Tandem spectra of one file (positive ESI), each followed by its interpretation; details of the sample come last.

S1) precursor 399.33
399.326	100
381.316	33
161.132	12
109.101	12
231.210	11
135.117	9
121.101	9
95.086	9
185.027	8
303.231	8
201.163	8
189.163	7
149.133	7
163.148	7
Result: Low-mass fragments fit 163.148 C12H19+, 161.132 C12H17+, 149.133 C11H17+, 135.117 C10H15+, 121.101 C9H13+, 109.101 C8H13+, 95.086 C7H11+. Formula: undetermined. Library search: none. Observed at 369 s.

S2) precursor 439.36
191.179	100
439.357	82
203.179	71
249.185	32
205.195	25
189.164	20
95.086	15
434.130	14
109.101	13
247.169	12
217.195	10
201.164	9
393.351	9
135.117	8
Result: Low-mass fragments fit 135.117 C10H15+, 109.101 C8H13+, 95.086 C7H11+. Formula: undetermined. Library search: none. Observed at 362 s.

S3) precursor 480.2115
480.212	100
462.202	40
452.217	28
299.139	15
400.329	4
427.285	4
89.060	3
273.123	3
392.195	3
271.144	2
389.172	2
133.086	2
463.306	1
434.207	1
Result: Low-mass fragments fit 89.060 C4H9O2+. Formula: undetermined. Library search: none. Observed at 327 s.

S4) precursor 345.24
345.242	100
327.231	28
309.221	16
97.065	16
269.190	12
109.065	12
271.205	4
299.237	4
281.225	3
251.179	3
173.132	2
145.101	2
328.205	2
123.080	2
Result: Low-mass fragments fit 173.132 C13H17+, 145.101 C11H13+, 123.080 C8H11O+, 109.065 C7H9O+, 97.065 C6H9O+. Formula: undetermined. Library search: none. Observed at 362 s.

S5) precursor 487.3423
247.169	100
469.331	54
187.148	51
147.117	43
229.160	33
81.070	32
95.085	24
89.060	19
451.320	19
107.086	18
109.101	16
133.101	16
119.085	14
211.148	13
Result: Low-mass fragments fit 147.117 C11H15+, 133.101 C10H13+, 119.085 C9H11+, 109.101 C8H13+, 107.086 C8H11+, 95.085 C7H11+, 89.060 C4H9O2+, 81.070 C6H9+. Often a marker: 89.060 (polyethylene glycol unit); isomers are possible. Formula: undetermined. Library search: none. Observed at 367 s.

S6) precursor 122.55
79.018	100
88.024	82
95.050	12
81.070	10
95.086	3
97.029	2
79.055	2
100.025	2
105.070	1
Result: Formula: undetermined. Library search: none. Observed at 365 s.

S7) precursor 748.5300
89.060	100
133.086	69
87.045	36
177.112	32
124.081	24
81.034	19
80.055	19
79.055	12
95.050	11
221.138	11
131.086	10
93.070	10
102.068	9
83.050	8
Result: Low-mass fragments fit 133.086 C6H13O3+, 131.086 C10H11+, 95.050 C6H7O+, 93.070 C7H9+, 89.060 C4H9O2+, 87.045 C4H7O2+, 83.050 C5H7O+, 81.034 C5H5O+, 79.055 C6H7+. Often a marker: 133.086 (polyethylene glycol unit), 89.060 (polyethylene glycol unit); isomers are possible. Formula: undetermined. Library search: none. Observed at 329 s.

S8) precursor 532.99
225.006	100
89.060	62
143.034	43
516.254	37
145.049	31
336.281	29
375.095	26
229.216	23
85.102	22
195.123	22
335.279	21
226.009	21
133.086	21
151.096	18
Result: Low-mass fragments fit 133.086 C6H13O3+, 89.060 C4H9O2+, 85.102 C6H13+. Often a marker: 133.086 (polyethylene glycol unit), 89.060 (polyethylene glycol unit); isomers are possible. Formula: undetermined. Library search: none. Observed at 352 s.

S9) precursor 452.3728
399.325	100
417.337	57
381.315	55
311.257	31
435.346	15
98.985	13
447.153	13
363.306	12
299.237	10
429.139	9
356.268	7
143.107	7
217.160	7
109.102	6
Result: Low-mass fragments fit 143.107 C8H15O2+, 109.102 C8H13+. Formula: undetermined. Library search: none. Observed at 369 s.

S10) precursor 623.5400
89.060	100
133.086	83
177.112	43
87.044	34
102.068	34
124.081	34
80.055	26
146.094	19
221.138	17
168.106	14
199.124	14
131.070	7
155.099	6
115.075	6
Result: Low-mass fragments fit 133.086 C6H13O3+, 131.070 C6H11O3+, 115.075 C6H11O2+, 89.060 C4H9O2+, 87.044 C4H7O2+. Often a marker: 133.086 (polyethylene glycol unit), 89.060 (polyethylene glycol unit); isomers are possible. Formula: undetermined. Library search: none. Observed at 330 s.

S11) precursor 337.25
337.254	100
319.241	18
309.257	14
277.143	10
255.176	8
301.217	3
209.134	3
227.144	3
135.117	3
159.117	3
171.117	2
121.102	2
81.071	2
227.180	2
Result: Low-mass fragments fit 171.117 C13H15+, 159.117 C12H15+, 135.117 C10H15+. Formula: undetermined. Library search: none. Observed at 349 s.

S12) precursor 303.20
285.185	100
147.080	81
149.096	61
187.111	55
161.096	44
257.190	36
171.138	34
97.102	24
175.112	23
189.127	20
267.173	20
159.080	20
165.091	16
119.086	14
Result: Low-mass fragments fit 97.102 C7H13+. Formula: undetermined. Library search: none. Observed at 336 s.

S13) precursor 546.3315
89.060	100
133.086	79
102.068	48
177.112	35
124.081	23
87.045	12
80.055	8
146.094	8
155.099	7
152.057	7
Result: Low-mass fragments fit 133.086 C6H13O3+, 89.060 C4H9O2+, 87.045 C4H7O2+. Often a marker: 133.086 (polyethylene glycol unit), 89.060 (polyethylene glycol unit); isomers are possible. Formula: undetermined. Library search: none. Observed at 327 s.

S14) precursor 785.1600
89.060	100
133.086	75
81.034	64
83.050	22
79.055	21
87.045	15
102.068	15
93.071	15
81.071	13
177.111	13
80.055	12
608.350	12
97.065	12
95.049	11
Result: Low-mass fragments fit 133.086 C6H13O3+, 97.065 C6H9O+, 95.049 C6H7O+, 89.060 C4H9O2+, 87.045 C4H7O2+, 83.050 C5H7O+, 81.034 C5H5O+, 79.055 C6H7+. Often a marker: 133.086 (polyethylene glycol unit), 89.060 (polyethylene glycol unit); isomers are possible. Formula: undetermined. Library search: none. Observed at 338 s.

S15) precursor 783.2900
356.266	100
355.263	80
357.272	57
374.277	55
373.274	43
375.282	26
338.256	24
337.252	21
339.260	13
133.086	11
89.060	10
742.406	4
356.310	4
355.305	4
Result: Low-mass fragments fit 133.086 C6H13O3+, 89.060 C4H9O2+. Formula: undetermined. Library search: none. Observed at 371 s.

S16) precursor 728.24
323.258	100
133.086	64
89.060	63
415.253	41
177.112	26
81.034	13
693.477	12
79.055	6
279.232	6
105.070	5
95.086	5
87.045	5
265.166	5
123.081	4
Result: Low-mass fragments fit 133.086 C6H13O3+, 105.070 C8H9+, 95.086 C7H11+, 89.060 C4H9O2+, 81.034 C5H5O+, 79.055 C6H7+. Often a marker: 133.086 (polyethylene glycol unit), 89.060 (polyethylene glycol unit); isomers are possible. Formula: undetermined. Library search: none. Observed at 360 s.

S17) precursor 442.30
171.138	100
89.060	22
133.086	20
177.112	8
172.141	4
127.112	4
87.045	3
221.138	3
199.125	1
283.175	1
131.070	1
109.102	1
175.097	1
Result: Low-mass fragments fit 171.138 C10H19O2+, 133.086 C6H13O3+, 89.060 C4H9O2+. Often a marker: 133.086 (polyethylene glycol unit), 89.060 (polyethylene glycol unit); isomers are possible. Formula: undetermined. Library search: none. Observed at 340 s.

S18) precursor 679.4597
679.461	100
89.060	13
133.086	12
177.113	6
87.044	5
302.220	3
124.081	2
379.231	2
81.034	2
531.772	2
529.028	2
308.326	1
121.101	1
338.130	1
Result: Low-mass fragments fit 133.086 C6H13O3+, 121.101 C9H13+, 89.060 C4H9O2+, 87.044 C4H7O2+. Often a marker: 133.086 (polyethylene glycol unit), 89.060 (polyethylene glycol unit); isomers are possible. Formula: undetermined. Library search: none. Observed at 361 s.

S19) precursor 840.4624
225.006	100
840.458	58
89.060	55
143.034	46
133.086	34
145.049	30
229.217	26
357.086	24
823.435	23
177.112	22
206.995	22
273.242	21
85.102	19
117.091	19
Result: Low-mass fragments fit 133.086 C6H13O3+, 117.091 C6H13O2+, 89.060 C4H9O2+, 85.102 C6H13+. Often a marker: 133.086 (polyethylene glycol unit), 89.060 (polyethylene glycol unit); isomers are possible. Formula: undetermined. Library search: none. Observed at 366 s.

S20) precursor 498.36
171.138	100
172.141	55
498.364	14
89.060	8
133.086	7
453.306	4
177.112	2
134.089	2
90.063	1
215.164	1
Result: Low-mass fragments fit 171.138 C10H19O2+, 133.086 C6H13O3+, 89.060 C4H9O2+. Formula: undetermined. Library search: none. Observed at 336 s.

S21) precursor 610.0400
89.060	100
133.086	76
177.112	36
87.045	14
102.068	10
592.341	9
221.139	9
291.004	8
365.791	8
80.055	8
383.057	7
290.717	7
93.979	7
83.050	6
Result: Low-mass fragments fit 133.086 C6H13O3+, 89.060 C4H9O2+, 87.045 C4H7O2+, 83.050 C5H7O+. Often a marker: 133.086 (polyethylene glycol unit), 89.060 (polyethylene glycol unit); isomers are possible. Formula: undetermined. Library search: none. Observed at 356 s.

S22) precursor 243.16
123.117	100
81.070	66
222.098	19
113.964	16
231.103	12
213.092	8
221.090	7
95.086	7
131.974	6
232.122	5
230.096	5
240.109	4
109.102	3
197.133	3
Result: Low-mass fragments fit 123.117 C9H15+, 95.086 C7H11+, 81.070 C6H9+. Formula: undetermined. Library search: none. Observed at 351 s.

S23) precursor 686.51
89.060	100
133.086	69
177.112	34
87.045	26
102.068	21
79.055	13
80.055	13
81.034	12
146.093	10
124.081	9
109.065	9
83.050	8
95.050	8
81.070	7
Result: Low-mass fragments fit 133.086 C6H13O3+, 109.065 C7H9O+, 95.050 C6H7O+, 89.060 C4H9O2+, 87.045 C4H7O2+, 81.070 C6H9+, 81.034 C5H5O+, 79.055 C6H7+. Often a marker: 133.086 (polyethylene glycol unit), 89.060 (polyethylene glycol unit); isomers are possible. Formula: undetermined. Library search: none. Observed at 343 s.

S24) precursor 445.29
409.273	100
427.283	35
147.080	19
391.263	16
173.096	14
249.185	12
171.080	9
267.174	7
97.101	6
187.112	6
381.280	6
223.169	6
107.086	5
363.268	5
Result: Low-mass fragments fit 107.086 C8H11+, 97.101 C7H13+. Formula: undetermined. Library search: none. Observed at 328 s.

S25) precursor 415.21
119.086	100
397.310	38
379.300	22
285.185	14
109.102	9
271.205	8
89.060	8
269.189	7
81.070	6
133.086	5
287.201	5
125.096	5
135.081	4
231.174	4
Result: Low-mass fragments fit 133.086 C6H13O3+, 119.086 C9H11+, 109.102 C8H13+, 89.060 C4H9O2+, 81.070 C6H9+. Formula: undetermined. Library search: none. Observed at 358 s.

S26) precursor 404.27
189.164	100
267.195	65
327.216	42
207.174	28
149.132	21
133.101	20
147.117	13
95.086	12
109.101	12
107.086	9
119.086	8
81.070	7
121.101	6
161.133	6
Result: Low-mass fragments fit 161.133 C12H17+, 149.132 C11H17+, 147.117 C11H15+, 133.101 C10H13+, 121.101 C9H13+, 119.086 C9H11+, 109.101 C8H13+, 107.086 C8H11+, 95.086 C7H11+, 81.070 C6H9+. Formula: undetermined. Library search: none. Observed at 354 s.

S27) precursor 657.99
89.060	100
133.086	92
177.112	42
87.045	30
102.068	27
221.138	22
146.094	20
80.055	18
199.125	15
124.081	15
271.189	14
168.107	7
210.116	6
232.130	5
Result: Low-mass fragments fit 133.086 C6H13O3+, 89.060 C4H9O2+, 87.045 C4H7O2+. Often a marker: 133.086 (polyethylene glycol unit), 89.060 (polyethylene glycol unit); isomers are possible. Formula: undetermined. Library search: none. Observed at 326 s.

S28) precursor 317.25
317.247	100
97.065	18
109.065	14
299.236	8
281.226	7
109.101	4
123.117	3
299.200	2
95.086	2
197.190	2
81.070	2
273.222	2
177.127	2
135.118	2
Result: Low-mass fragments fit 109.101 C8H13+, 109.065 C7H9O+, 97.065 C6H9O+, 95.086 C7H11+, 81.070 C6H9+. Formula: undetermined. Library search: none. Observed at 360 s.

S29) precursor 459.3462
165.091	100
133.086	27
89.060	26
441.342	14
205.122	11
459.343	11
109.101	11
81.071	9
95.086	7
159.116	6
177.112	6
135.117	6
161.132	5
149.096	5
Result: Low-mass fragments fit 161.132 C12H17+, 159.116 C12H15+, 149.096 C10H13O+, 135.117 C10H15+, 133.086 C6H13O3+, 109.101 C8H13+, 95.086 C7H11+, 89.060 C4H9O2+, 81.071 C6H9+. Often a marker: 133.086 (polyethylene glycol unit), 89.060 (polyethylene glycol unit); isomers are possible. Formula: undetermined. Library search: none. Observed at 361 s.

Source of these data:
Species: Homo sapiens
Instrument: Q Exactive
Study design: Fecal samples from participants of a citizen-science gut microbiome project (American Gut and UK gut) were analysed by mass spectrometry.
Sample: material: feces; method: Q Exactive
Dataset: AMG SeedGrant
